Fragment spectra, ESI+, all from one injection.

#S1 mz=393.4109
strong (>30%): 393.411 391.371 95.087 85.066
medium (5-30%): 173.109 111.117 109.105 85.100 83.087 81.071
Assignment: Low-mass fragments fit 111.117 C8H15+, 95.087 C7H11+, 81.071 C6H9+. tR 9.0 min.

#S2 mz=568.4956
strong (>30%): 550.522 344.282 [C19H38NO4+] 326.271 [C19H36NO3+] 251.238 [C17H31O+]
medium (5-30%): 509.513 508.512 327.274 282.282 [C18H36NO+] 109.102 [C8H13+] 76.041
Assignment: [M+H]+ of C34H65NO5; a weak lead is CC(C)CCCCCCCCCCCC(=O)OC(CCCCCCCCCCCC(C)C)CC(=O)NCC(=O)O or something close to it. (p = 0.52). tR 9.0 min.
Structure candidates for C34H65NO5 [M+H]+, most likely first: CC(C)CCCCCCCCCCCC(=O)OC(CCCCCCCCCCCC(C)C)CC(=O)NCC(=O)O 0.41; not listed 0.59

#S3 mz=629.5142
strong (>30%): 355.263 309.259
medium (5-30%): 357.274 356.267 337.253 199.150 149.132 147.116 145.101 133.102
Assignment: Tentative composition C40H69O5+. This scan alone may not settle the call. tR 9.1 min.

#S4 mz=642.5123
strong (>30%): 358.242 [C19H36NO3S+] 344.227 [C18H34NO3S+] 326.269 [C19H36NO3+]
medium (5-30%): 360.240 359.244 358.279 [C20H40NO2S+] 357.278 345.226 [C22H33OS+] 335.339 122.029
Assignment: Tentative composition C37H72NO5S+. (p = 0.61). tR 9.2 min.

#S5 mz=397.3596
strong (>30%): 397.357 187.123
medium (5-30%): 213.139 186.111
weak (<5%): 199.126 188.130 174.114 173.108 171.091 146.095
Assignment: Low-mass fragments fit 174.114 C8H16NO3+, 173.108 C11H13N2+. tR 9.6 min.

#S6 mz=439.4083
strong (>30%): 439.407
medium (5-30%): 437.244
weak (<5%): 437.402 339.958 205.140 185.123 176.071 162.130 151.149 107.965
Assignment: Low-mass fragments fit 162.130 C11H16N+, 151.149 C11H19+. tR 9.9 min.

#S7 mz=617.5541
strong (>30%): 582.535 581.532 [C40H69O2+]
medium (5-30%): 615.444 357.286 339.269 [C24H35O+] 201.168 163.151 161.137 133.102 [C10H13+] 81.071 [C6H9+]
Assignment: Tentative composition C40H73O4+. (p = 0.61). tR 10.0 min.

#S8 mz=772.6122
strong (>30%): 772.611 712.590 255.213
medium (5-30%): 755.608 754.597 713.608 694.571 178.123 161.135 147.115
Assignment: Unknown. tR 11.7 min.

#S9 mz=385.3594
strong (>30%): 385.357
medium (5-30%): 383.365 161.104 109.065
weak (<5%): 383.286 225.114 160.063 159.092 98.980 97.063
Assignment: Low-mass fragments fit 159.092 C10H11N2+. Possible markers: 159.092 (tryptophan immonium). tR 11.7 min.

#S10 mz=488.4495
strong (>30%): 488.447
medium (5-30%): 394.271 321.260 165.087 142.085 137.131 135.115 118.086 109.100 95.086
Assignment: Low-mass fragments fit 95.086 C7H11+. tR 11.8 min.

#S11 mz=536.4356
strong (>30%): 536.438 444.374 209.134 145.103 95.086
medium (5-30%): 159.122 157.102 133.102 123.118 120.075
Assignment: Low-mass fragments fit 157.102 C12H13+, 133.102 C10H13+, 123.118 C9H15+, 95.086 C7H11+. tR 11.9 min.

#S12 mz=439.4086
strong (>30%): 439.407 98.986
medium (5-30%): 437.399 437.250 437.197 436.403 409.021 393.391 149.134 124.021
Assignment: Low-mass fragments fit 149.134 C11H17+. tR 11.9 min.

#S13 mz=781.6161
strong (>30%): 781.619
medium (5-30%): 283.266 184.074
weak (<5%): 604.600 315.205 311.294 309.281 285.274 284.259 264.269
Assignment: No confident match or formula. tR 12.1 min.

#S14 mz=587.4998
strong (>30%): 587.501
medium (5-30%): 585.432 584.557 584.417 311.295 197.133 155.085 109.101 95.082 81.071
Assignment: Tentative composition C36H68NaO4+. Another ion of the same compound would help confirm this. tR 12.1 min.

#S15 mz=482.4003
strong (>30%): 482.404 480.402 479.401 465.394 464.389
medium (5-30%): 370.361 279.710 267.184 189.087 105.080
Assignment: Precursor loses H2O to 464.389. tR 12.1 min.

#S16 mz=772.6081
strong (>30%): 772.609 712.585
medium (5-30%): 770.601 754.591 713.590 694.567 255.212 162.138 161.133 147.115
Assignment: Low-mass fragments fit 161.133 C12H17+. tR 12.2 min.

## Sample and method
Organism or sample type: Homo sapiens
Acquired on: maXis
Sample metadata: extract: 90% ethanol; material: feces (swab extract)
Title: AMG 500 09202016
